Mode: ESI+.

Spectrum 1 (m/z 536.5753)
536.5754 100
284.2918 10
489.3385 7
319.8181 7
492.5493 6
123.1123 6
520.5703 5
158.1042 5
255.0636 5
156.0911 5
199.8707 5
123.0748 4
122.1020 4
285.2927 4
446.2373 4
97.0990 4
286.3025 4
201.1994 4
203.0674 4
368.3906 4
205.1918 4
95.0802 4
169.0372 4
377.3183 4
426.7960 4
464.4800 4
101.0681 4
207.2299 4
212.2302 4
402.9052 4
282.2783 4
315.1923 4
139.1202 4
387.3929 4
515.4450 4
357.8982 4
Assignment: Ion formula probably C36H74NO+. Elutes at 639 s.

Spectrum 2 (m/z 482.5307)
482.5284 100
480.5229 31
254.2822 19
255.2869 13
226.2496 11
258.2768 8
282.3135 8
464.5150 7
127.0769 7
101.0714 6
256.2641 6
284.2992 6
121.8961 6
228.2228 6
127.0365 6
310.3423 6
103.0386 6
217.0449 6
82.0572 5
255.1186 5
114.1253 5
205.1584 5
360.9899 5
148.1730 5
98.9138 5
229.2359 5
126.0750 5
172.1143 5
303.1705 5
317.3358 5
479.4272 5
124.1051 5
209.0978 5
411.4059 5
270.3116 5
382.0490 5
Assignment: Fragments with one fitting formula: 103.0386 C4H7O3+, 101.0714 C4H9N2O+. No confident formula. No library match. Elutes at 686 s.

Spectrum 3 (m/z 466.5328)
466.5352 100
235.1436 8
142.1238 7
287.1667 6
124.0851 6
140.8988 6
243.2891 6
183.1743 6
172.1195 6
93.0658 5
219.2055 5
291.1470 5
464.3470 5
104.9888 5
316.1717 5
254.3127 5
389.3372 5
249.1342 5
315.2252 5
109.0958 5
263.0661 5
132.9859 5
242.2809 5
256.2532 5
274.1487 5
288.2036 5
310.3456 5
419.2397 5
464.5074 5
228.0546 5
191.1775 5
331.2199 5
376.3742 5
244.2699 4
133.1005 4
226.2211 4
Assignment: Ion formula probably C32H68N+. A better scan would help confirm this. Elutes at 755 s.

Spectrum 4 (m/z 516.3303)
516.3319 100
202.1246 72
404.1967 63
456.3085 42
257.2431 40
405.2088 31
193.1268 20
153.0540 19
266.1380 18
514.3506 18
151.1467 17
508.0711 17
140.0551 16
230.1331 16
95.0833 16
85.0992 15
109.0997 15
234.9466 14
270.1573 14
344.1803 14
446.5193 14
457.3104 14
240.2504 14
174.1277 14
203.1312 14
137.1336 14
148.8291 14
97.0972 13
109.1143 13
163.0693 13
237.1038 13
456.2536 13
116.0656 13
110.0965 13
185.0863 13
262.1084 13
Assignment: Ion formula probably C28H47NNaO6+. Elutes at 546 s.

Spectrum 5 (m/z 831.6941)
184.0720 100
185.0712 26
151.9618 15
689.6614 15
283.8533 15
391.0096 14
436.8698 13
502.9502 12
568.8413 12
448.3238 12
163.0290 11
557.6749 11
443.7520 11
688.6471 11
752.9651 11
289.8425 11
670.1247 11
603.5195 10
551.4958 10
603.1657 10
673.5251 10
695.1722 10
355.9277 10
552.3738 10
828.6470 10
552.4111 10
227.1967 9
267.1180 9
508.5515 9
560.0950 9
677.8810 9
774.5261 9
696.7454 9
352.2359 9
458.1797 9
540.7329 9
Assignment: Likely the lipid SM 42:0;O4 (C47H97N2O8P, [M+H-H2O]+). Elutes at 796 s.

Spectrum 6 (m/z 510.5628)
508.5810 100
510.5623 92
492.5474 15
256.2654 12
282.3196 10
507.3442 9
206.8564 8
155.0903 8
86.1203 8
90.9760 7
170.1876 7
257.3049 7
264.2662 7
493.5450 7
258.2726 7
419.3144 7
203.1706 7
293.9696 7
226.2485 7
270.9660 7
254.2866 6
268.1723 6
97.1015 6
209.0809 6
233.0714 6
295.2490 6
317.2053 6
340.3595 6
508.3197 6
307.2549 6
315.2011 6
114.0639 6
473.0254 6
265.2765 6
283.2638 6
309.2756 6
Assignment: Ion formula probably C34H72NO+. A better scan would help confirm this. Elutes at 709 s.

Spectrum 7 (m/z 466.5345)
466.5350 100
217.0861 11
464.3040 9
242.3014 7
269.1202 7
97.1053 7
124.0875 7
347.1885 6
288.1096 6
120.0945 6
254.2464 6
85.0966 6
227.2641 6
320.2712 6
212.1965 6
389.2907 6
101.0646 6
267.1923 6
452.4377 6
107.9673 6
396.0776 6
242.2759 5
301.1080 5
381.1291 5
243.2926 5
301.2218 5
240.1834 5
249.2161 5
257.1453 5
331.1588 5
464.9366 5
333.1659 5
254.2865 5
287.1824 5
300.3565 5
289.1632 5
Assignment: Ion formula probably C32H68N+. Elutes at 749 s.

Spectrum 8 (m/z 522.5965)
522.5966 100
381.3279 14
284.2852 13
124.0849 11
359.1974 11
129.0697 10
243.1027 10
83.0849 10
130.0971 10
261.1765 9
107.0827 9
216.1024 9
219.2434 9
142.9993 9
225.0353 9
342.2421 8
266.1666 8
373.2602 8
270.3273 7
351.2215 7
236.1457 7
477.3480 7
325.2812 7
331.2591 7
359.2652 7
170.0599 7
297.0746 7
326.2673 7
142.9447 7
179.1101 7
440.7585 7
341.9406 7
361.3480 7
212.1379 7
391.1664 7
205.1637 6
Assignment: Ion formula probably C36H76N+. A better scan would help confirm this. Elutes at 526 s.

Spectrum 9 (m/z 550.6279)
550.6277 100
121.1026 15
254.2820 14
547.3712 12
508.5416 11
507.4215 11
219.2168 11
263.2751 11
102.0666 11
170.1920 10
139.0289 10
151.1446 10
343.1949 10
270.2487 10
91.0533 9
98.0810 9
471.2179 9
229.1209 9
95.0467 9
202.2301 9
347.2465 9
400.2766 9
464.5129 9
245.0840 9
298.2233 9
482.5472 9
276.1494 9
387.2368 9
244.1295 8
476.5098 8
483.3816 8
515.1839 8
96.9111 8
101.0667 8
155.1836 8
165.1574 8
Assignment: Ion formula probably C38H80N+. Elutes at 718 s.

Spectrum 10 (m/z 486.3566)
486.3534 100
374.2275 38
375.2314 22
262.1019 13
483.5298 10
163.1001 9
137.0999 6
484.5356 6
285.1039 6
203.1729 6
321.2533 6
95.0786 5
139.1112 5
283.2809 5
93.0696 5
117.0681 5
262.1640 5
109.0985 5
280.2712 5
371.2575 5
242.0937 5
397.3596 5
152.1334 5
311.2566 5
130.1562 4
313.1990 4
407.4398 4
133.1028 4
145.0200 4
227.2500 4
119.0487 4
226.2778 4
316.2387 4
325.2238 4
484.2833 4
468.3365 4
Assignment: Ion formula probably C28H49NNaO4+. This ion alone may not settle the call. Elutes at 609 s.

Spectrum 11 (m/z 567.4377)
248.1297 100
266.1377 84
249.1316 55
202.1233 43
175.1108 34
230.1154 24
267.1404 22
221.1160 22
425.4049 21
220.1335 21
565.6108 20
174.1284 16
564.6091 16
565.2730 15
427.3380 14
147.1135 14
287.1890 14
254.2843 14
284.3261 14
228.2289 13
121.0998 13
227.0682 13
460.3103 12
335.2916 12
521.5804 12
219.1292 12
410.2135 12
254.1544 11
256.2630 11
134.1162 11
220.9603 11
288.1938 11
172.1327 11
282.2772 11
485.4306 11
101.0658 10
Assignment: Fragments with one fitting formula: 174.1284 C12H16N+, 134.1162 C6H16NO2+. No confident formula. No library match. Elutes at 607 s.

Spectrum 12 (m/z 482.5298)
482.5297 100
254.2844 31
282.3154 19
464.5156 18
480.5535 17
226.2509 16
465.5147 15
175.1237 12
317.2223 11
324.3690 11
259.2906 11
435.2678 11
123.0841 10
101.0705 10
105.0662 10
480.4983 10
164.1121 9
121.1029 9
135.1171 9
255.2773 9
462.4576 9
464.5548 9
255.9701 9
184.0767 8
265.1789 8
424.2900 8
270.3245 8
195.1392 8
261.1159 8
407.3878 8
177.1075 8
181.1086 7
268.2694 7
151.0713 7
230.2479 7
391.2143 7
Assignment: Formula candidates: C32H68NO+ (30% of fragment height). Top candidate: [M+H]+ of C32H67NO. Assuming C32H68NO+: main product ions: 464.5156 C32H66N+, 282.3154 C19H40N+, 254.2844 C17H36N+, 230.2479 C14H32NO+, 226.2509 C15H32N+. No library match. Elutes at 564 s.

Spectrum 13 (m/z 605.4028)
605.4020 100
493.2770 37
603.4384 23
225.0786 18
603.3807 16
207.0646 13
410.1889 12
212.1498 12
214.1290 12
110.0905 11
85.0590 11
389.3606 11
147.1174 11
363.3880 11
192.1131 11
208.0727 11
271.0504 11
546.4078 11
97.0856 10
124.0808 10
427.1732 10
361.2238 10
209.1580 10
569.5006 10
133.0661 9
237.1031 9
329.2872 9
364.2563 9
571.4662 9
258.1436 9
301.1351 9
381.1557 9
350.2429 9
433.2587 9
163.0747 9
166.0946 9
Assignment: Ion formula probably C33H58NaO8+. This ion alone may not settle the call. Elutes at 634 s.

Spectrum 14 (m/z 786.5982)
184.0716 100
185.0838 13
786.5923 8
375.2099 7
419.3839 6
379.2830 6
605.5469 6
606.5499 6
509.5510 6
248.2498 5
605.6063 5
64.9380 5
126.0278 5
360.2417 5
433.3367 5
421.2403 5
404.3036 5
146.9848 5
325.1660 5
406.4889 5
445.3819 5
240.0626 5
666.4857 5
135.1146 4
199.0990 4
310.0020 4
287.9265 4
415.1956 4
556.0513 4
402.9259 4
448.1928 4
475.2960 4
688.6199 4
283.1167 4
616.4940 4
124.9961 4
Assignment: Ion formula probably C44H85NO8P+. Likely class: Glycerophospholipids. Confidence 0.86. Elutes at 571 s.
Peak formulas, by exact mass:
146.9848: C4H4O4P+
184.0716: C5H15NO4P+
185.0838: C12H11NO+•
240.0626: C7H15NO6P+
379.2830: C23H39O4+
445.3819: C26H54O3P+
605.5469: C39H73O4+
688.6199: C44H82NO4+ (loss of H3PO4)
786.5923: C44H85NO8P+ (precursor)

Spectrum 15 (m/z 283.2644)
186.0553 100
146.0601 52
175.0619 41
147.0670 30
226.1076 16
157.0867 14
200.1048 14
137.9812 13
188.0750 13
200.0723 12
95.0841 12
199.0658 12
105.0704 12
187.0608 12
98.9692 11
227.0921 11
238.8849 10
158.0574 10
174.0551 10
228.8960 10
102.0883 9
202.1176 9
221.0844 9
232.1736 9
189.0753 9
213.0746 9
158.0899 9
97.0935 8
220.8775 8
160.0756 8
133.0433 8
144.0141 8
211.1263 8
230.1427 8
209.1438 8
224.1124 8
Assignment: Ion formula probably C18H35O2+. A better scan would help confirm this. Much of the strong signal is not assigned to this ion. Elutes at 559 s.

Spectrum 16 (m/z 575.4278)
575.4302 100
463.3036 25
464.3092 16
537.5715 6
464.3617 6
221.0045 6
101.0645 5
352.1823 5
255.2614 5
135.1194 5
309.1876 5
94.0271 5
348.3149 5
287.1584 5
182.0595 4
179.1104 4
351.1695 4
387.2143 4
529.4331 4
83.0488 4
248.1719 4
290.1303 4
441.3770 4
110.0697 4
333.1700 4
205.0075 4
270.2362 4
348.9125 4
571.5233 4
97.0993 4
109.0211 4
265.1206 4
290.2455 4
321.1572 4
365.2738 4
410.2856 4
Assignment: Ion formula probably C33H60NaO6+. A better scan would help confirm this. Elutes at 755 s.

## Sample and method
Source: Pseudomonas aeruginosa
Mass spectrometer: maXis
This injection: strain: PA14; treatment: no bicarbonate (control)
Study: Bicarbonate and Pseudomonas 3D
Keywords: 3D Microbial culture
